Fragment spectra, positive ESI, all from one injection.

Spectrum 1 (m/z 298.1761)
101.060|0.15 [C5H9O2+ (C9H15N3O2 lost)] 120.081|0.22 [C8H10N+ (C6H14N2O4 lost)] 146.060|0.14 [C9H8NO+ (C5H16N2O3 lost)] 152.057|1.00 153.060|0.06 163.087|0.20 [C9H11N2O+ (C5H13NO3 lost)] 164.071|0.33 [C9H10NO2+ (C5H14N2O2 lost)] 280.166|0.07 [C14H22N3O3+ (H2O lost)] 281.150|0.13 [C14H21N2O4+ (NH3 lost)] 298.176|0.51 [precursor]
Likely formula C14H20N2O4 ([M+NH4]+, ion C14H24N3O4+). RT = 0.5 min

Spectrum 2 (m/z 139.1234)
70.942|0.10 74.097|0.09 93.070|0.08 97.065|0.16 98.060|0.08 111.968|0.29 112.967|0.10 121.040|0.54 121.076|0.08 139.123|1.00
Ion formula probably C8H15N2+. This spectrum alone may not be enough to confirm it. RT = 0.7 min

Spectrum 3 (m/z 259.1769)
70.065|0.20 [C4H8N+ (C7H15N3O3 lost)] 86.097|0.23 [C5H12N+ (C6H11N3O3 lost)] 115.087|0.10 [C5H11N2O+ (C6H12N2O2 lost)] 116.071|0.16 [C5H10NO2+ (C6H13N3O lost)] 132.102|0.15 [C6H14NO2+ (C5H9N3O lost)] 158.093|0.35 [C6H12N3O2+ (C5H11NO lost)] 175.119|0.19 [C6H15N4O2+ (C5H8O lost)] 200.129|0.26 [C10H18NO3+ (CH5N3 lost)] 242.150|0.17 [C11H20N3O3+ (NH3 lost)] 259.177|1.00 [precursor]
Tentatively Arg-C5:0, CCCCC(=O)NC(CCCNC(=N)N)C(=O)O or a related isomer (C11H22N4O3, [M+H]+). The candidate was generated in silico. RT = 0.9 min.
Chance of each structure for C11H22N4O3 [M+H]+: Arg-C5:0, CCCCC(=O)NC(CCCNC(=N)N)C(=O)O (in silico), p=0.52 | CC(C)CC(=O)NC(CCCNC(=N)N)C(=O)O (in silico), p=0.04 | none of these, p=0.44

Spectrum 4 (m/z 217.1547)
88.039|0.28 [C3H6NO2+ (C7H15NO lost)] 101.071|0.71 [C4H9N2O+ (C6H12O2 lost)] 113.060|0.12 [C6H9O2+ (C4H12N2O lost)] 132.081|0.79 [C9H10N+ (CH11NO3 lost)] 146.060|0.48 154.086|0.15 [C8H12NO2+ (C2H9NO lost)] 182.082|0.15 183.102|0.20 188.071|1.00 200.129|0.68 [C10H18NO3+ (NH3 lost)]
Ion formula probably C10H21N2O3+. RT = 1.2 min

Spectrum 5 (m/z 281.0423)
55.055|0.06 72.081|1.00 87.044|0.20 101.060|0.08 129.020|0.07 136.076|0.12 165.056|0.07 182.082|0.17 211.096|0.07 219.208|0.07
Ion formula C11H14KO6+; adduct and structure open. This ion alone may not settle the call. Much of the strong signal is not assigned to this ion. RT = 1.4 min

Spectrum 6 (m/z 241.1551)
84.045|0.19 [C4H6NO+ (C8H15NO2 lost)] 86.097|0.37 [C5H12N+ (C7H9NO3 lost)] 129.066|0.25 [C5H9N2O2+ (C7H12O lost)] 177.139|0.20 [C11H17N2+ (CH2O2 + H2O lost)] 180.021|0.29 180.102|0.14 [C10H14NO2+ (C2H7NO lost)] 197.129|0.55 [C10H17N2O2+ (C2H4O lost)] 223.108|1.00 223.144|0.34 [C12H19N2O2+ (H2O lost)] 225.124|0.24 [C11H17N2O3+ (CH4 lost)]
Likely formula C12H20N2O3 ([M+H]+, ion C12H21N2O3+). RT = 2.1 min

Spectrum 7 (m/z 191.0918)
59.050|0.08 [C3H7O+ (C5H8O4 lost)] 69.034|0.10 [C4H5O+ (C4H10O4 lost)] 87.044|1.00 [C4H7O2+ (C4H8O3 lost)] 105.055|0.15 [C4H9O3+ (C4H6O2 lost)] 128.020|0.08 133.065|0.09
Likely formula C8H14O5 ([M+H]+, ion C8H15O5+). RT = 2.1 min

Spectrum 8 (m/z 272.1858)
83.049|0.29 [C5H7O+ (C9H19NO3 lost)] 109.065|0.34 [C7H9O+ (C7H17NO3 lost)] 127.076|0.75 [C7H11O2+ (C7H15NO2 lost)] 133.102|0.29 [C10H13+ (C4H13NO4 lost)] 153.091|0.32 [C9H13O2+ (C5H13NO2 lost)] 195.102|0.28 [C11H15O3+ (C3H11NO lost)] 219.102|1.00 231.054|0.46 237.112|0.47 237.149|0.91 [C14H21O3+ (H2O + NH3 lost)]
Ion formula C14H26NO4+; adduct and structure open. RT = 2.7 min

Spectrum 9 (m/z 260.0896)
125.096|0.16 [C8H13O+ (C4H2NNaO3 lost)] 143.107|0.42 161.096|0.18 [C11H13O+ (CH2NNaO3 lost)] 179.107|0.30 [C11H15O2+ (CNNaO2 lost)] 183.102|0.41 [C10H15O3+ (C2NNaO lost)] 207.102|1.00 [C12H15O3+ (NNaO lost)] 208.105|0.18 225.112|0.23 243.123|0.59 260.090|0.31 [precursor]
Likely formula C12H15NO4 ([M+Na]+, ion C12H15NNaO4+). This ion alone may not settle the call. RT = 2.8 min

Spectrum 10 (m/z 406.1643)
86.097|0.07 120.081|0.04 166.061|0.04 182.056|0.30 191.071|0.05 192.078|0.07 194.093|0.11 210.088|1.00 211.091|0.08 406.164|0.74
Tentative formulas, best first: C16H28N3O7S+ (score 0.60, explains 91%). If right, neutral C16H27N3O7S, [M+H]+. Under C16H28N3O7S+: peaks explained: 210.088 C9H12N3O3+, 194.093 C9H12N3O2+, 192.078 C9H10N3O2+, 191.071 C11H11O3+, 182.056 C7H8N3O3+, 166.061 C7H8N3O2+, 120.081 C8H10N+, 86.097 C5H12N+. RT = 2.8 min

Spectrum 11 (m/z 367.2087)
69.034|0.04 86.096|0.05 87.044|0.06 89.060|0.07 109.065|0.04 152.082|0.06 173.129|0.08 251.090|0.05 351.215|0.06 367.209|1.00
Tentative formulas, best first: C16H27N6O4+ (score 0.65, explains 91%). If right, neutral C16H26N6O4, [M+H]+. Under C16H27N6O4+: main product ions: 251.090 C9H11N6O3+, 173.129 C8H17N2O2+, 152.082 C7H10N3O+, 109.065 C7H9O+, 87.044 C4H7O2+, 86.096 C5H12N+, 69.034 C4H5O+. RT = 2.9 min

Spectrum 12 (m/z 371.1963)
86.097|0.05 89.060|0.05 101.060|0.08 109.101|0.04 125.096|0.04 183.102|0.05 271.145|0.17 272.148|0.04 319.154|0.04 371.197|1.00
Small ions: 125.096 C8H13O+, 109.101 C8H13+, 101.060 C5H9O2+, 89.060 C4H9O2+, 86.097 C5H12N+. Tentative formulas, best first: C21H27N2O4+ (score 0.36, explains 86%). RT = 3.1 min

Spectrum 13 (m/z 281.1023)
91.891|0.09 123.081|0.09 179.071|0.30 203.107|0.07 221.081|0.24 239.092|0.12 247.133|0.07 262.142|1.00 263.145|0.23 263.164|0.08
Ion formula probably C14H17O6+. Much of the strong signal is not assigned to this ion. RT = 3.3 min

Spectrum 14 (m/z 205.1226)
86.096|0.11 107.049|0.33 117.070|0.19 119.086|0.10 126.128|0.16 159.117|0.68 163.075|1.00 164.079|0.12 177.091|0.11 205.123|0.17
Neutral losses: C2H4 to 177.091, C3H6 to 163.075, CH2O2 to 159.117. Small ions: 159.117 C12H15+, 126.128 C8H16N+, 119.086 C9H11+, 117.070 C9H9+, 107.049 C7H7O+, 86.096 C5H12N+. RT = 3.4 min

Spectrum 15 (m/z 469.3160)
85.065|0.57 [C5H9O+] 95.086|0.17 [C7H11+] 97.101|0.16 [C7H13+] 99.044|0.17 [C5H7O2+] 99.081|0.25 [C6H11O+] 109.101|0.20 [C8H13+] 125.096|0.25 [C8H13O+] 133.102|0.16 [C10H13+] 215.128|1.00 [C11H19O4+] 233.154|0.16 [C15H21O2+]
Ion formula probably C26H45O7+. RT = 3.5 min

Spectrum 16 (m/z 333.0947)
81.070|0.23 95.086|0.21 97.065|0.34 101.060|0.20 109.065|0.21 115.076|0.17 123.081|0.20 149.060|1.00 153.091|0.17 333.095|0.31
Tentative formulas, best first: C10H22O10P+ (score 0.59, explains 83%); C15H18NaO7+ (score 0.14, explains 83%). If right, neutral C10H21O10P, [M+H]+. Under C10H22O10P+: assigned ions: 153.091 C9H13O2+, 149.060 C9H9O2+, 123.081 C8H11O+, 115.076 C6H11O2+, 109.065 C7H9O+, 101.060 C5H9O2+, 97.065 C6H9O+, 95.086 C7H11+, 81.070 C6H9+. RT = 3.8 min

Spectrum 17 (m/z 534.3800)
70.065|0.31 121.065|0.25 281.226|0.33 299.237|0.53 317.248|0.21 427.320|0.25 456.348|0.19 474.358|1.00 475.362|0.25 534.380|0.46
Neutral losses: C2H4O2 to 474.358. Small ions: 121.065 C8H9O+, 70.065 C4H8N+. RT = 3.8 min

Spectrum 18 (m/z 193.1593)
58.066|0.35 81.070|0.29 [C6H9+ (C7H12O lost)] 89.060|0.30 93.070|0.24 [C7H9+ (C6H12O lost)] 119.086|0.19 [C9H11+ (C4H10O lost)] 133.101|0.18 [C10H13+ (C3H8O lost)] 135.044|1.00 135.117|0.37 [C10H15+ (C3H6O lost)] 175.149|0.24 [C13H19+ (H2O lost)] 193.159|0.31 [precursor]
Ion formula C13H21O+; adduct and structure open. Possibly formed in the source. RT = 4.2 min

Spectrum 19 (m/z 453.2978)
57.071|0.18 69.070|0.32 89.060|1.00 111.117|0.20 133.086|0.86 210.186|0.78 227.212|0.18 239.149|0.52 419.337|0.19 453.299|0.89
Small ions: 133.086 C6H13O3+, 111.117 C8H15+, 89.060 C4H9O2+, 69.070 C5H9+, 57.071 C4H9+. Tentative formulas, best first: C24H41N2O6+ (score 0.11, explains 95%). RT = 4.6 min

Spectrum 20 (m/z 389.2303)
57.070|0.12 [C4H9+] 71.086|0.13 [C5H11+] 81.070|0.07 [C6H9+] 91.891|0.06 99.044|0.05 [C5H7O2+] 107.086|0.07 [C8H11+] 149.024|1.00 [C8H5O3+] 167.034|0.07 [C8H7O4+] 329.210|0.18 [C19H30NaO3+ (C2H4O2 lost)] 389.230|0.88 [precursor]
Ion formula probably C21H34NaO5+. This scan alone may not settle the call. RT = 4.6 min

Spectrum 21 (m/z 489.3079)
67.055|0.14 [C5H7+] 81.070|0.17 [C6H9+] 85.029|0.22 [C4H5O2+] 95.086|0.14 [C7H11+] 109.101|0.11 [C8H13+] 121.101|0.16 [C9H13+] 141.091|0.10 [C8H13O2+] 153.041|1.00 [C5H5N4O2+] 173.133|0.10 [C13H17+] 489.309|0.13 [precursor]
Ion formula probably C26H41N4O5+. RT = 4.7 min

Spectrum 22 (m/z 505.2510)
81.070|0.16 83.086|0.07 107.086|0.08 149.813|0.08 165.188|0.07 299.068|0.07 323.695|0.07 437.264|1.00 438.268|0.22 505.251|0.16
Small ions: 107.086 C8H11+, 83.086 C6H11+, 81.070 C6H9+. RT = 5.0 min

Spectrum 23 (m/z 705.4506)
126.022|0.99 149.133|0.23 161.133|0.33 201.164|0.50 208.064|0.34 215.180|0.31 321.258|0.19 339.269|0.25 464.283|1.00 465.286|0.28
Small ions: 161.133 C12H17+, 149.133 C11H17+. RT = 6.6 min

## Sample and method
Organism: Homo sapiens
Mass spectrometer: Q Exactive
Study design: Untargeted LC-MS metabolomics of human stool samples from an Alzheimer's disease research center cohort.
Sample metadata: material: stool
Study: U19 Stanford ADRC Samples
